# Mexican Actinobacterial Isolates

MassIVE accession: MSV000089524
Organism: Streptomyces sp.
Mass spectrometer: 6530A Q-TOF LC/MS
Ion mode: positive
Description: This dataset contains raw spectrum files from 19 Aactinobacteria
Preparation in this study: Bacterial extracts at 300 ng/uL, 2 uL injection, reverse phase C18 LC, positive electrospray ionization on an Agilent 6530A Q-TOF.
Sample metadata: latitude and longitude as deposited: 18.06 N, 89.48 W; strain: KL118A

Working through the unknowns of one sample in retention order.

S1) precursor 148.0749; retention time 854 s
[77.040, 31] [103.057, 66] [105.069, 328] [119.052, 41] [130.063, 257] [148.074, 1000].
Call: [M+H]+ of C9H9NO; a weak lead is OC1=NCCc2ccccc21 or something close to it.
Fragment ions: 105.069 = C8H9+ (loss of HNCO); 130.063 = C9H8N+ (loss of H2O); 148.074 = C9H10NO+ precursor
Structure candidates for C9H9NO [M+H]+, most likely first: OC1=NCCc2ccccc21 39%; not listed 61%

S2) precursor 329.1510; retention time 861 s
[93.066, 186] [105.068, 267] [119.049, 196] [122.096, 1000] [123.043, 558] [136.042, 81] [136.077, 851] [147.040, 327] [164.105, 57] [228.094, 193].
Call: C18H21N2O4+; most likely C18H20N2O4 as [M+H]+. No structure assigned. A better scan would help confirm this.
Fragment ions: 93.066 = C2H9N2O2+; 105.068 = C8H9+; 119.049 = C8H7O+; 122.096 = C8H12N+; 123.043 = C7H7O2+; 147.040 = C4H7N2O4+; 164.105 = C10H14NO+

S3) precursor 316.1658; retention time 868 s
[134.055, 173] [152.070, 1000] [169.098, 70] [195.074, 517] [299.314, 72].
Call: Ion formula probably C17H22N3O3+.
Fragment ions: 134.055 = C3H8N3O3+; 152.070 = C8H10NO2+; 169.098 = C8H13N2O2+; 195.074 = C9H11N2O3+

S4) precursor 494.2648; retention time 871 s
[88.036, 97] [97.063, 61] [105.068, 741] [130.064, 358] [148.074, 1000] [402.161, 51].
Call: Ion formula probably C28H36N3O5+.
Fragment ions: 97.063 = C6H9O+; 105.068 = C8H9+; 130.064 = C9H8N+; 148.074 = C9H10NO+

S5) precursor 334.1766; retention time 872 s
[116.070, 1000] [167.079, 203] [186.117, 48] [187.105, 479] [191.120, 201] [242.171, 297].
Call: C17H24N3O4+; most likely C17H23N3O4 as [M+H]+. No structure assigned.
Fragment ions: 116.070 = C5H10NO2+; 167.079 = C8H11N2O2+; 187.105 = C8H15N2O3+
Structure candidates for C17H23N3O4 [M+H]+, most likely first: Phe-Ala-Pro, CC(NC(=O)C(N)Cc1ccccc1)C(=O)N1CCCC1C(=O)O 46%; Ala-Phe-Pro, CC(N)C(=O)NC(Cc1ccccc1)C(=O)N1CCCC1C(=O)O 4%; not listed 50%

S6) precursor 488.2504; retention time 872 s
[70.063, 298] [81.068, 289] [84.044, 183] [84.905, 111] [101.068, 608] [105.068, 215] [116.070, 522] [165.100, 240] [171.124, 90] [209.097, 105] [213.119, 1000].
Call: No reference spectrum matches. No confident formula. Fragments with one fitting formula: 116.070 C5H10NO2+, 101.068 C4H9N2O+.

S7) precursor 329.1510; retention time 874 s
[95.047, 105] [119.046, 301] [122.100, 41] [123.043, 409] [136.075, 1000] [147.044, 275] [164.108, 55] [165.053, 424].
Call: C18H21N2O4+; most likely C18H20N2O4 as [M+H]+. No structure assigned. Likely class: Carboxylic acids and derivatives.
Fragment ions: 95.047 = C6H7O+; 123.043 = C7H7O2+; 136.075 = C8H10NO+; 147.044 = C9H7O2+; 165.053 = C9H9O3+

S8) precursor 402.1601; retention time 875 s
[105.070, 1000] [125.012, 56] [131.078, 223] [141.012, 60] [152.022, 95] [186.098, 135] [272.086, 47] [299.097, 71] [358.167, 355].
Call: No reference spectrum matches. No confident formula. Mass differences fit CO2 to 358.167.

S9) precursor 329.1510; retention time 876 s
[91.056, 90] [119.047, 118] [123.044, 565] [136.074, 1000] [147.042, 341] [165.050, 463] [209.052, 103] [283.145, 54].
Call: C18H21N2O4+; most likely C18H20N2O4 as [M+H]+. No structure assigned.
Fragment ions: 119.047 = C8H7O+; 123.044 = C7H7O2+; 136.074 = C8H10NO+; 147.042 = C9H7O2+; 283.145 = C17H19N2O2+ (loss of CH2O2)

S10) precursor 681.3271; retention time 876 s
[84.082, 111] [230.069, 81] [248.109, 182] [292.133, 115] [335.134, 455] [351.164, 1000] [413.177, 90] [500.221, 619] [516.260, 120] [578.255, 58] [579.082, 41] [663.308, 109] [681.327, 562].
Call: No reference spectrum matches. No confident formula. Mass differences fit H2O to 663.308. Fragments with one fitting formula: 84.082 C5H10N+.

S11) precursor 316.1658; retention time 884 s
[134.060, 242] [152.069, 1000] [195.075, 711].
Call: Ion formula probably C17H22N3O3+.
Fragment ions: 134.060 = C8H8NO+; 152.069 = C8H10NO2+; 195.075 = C9H11N2O3+

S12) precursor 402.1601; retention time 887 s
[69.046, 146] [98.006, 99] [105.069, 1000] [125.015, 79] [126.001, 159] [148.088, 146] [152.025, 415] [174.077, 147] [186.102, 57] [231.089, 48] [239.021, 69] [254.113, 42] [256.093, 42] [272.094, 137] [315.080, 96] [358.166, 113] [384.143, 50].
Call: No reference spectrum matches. Ranked ion formulas (unconfirmed): C19H24N5O3S+ 0.16. Mass differences fit CO2 to 358.166. Fragments with one fitting formula: 69.046 C3H5N2+.

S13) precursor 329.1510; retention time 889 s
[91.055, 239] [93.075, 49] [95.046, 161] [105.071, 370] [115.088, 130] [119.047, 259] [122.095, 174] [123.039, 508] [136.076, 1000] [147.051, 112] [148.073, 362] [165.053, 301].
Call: C18H21N2O4+; most likely C18H20N2O4 as [M+H]+. No structure assigned.
Fragment ions: 91.055 = C7H7+; 105.071 = C8H9+; 115.088 = C5H11N2O+; 119.047 = C8H7O+; 122.095 = C8H12N+; 123.039 = C2H7N2O4+; 136.076 = C8H10NO+; 165.053 = C9H9O3+
Structure candidates for C18H20N2O4 [M+H]+, most likely first: Tyr-Phe, NC(Cc1ccc(O)cc1)C(=O)NC(Cc1ccccc1)C(=O)O 14%; 2,5-diamino-1,6-bis(4-hydroxyphenyl)hexane-3,4-dione, NC(Cc1ccc(O)cc1)C(=O)C(=O)C(N)Cc1ccc(O)cc1 7%; Cc1ccc(CNC(=O)NC(Cc2cccc(O)c2)C(=O)O)cc1 5%; not listed 74%

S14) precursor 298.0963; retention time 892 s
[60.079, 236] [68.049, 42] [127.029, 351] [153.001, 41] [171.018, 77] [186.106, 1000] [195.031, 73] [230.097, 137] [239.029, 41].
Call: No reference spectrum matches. No confident formula. Fragments with one fitting formula: 60.079 C3H10N+.

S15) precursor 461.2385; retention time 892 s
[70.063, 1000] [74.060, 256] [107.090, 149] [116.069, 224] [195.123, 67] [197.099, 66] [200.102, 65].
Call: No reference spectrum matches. No confident formula. Fragments with one fitting formula: 116.069 C5H10NO2+, 74.060 C3H8NO+, 70.063 C4H8N+. Commonly read as 70.063 (proline immonium), though other structures fit.

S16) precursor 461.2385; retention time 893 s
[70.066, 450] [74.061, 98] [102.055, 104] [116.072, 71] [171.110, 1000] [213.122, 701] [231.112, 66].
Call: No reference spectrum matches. No confident formula. Fragments with one fitting formula: 116.072 C5H10NO2+, 102.055 C4H8NO2+, 74.061 C3H8NO+, 70.066 C4H8N+. Commonly read as 70.066 (proline immonium), though other structures fit.

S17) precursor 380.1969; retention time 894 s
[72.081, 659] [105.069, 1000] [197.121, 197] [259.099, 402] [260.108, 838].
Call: Ion formula probably C22H26N3O3+.
Fragment ions: 72.081 = C4H10N+; 105.069 = C8H9+; 260.108 = C18H14NO+
Structure candidates for C22H25N3O3 [M+H]+, most likely first: COc1ccc(-c2noc(CN(C(=O)Cc3ccc(C)cc3)C(C)C)n2)cc1 16%; not listed 84%

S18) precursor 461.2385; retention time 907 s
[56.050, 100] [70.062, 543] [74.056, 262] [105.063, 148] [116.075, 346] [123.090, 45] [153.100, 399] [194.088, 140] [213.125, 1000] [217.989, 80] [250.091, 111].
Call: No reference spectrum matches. No confident formula. Fragments with one fitting formula: 105.063 C3H9N2O2+, 56.050 C3H6N+.

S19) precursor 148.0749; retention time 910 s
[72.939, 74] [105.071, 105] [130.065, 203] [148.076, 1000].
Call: Ion formula probably C9H10NO+.
Fragment ions: 105.071 = C8H9+ (loss of HNCO); 130.065 = C9H8N+ (loss of H2O); 148.076 = C9H10NO+ precursor
Structure candidates for C9H9NO [M+H]+, most likely first: 2-phenylpropanenitrile oxide, CC(C#[N+][O-])c1ccccc1 4%; 2-phenylethyl isocyanate, O=C=NCCc1ccccc1 4%; 7-isocyanato-5-methylcyclohepta-1,2,4-triene, CC1=CC=C=CC(N=C=O)C1 3%; not listed 89%
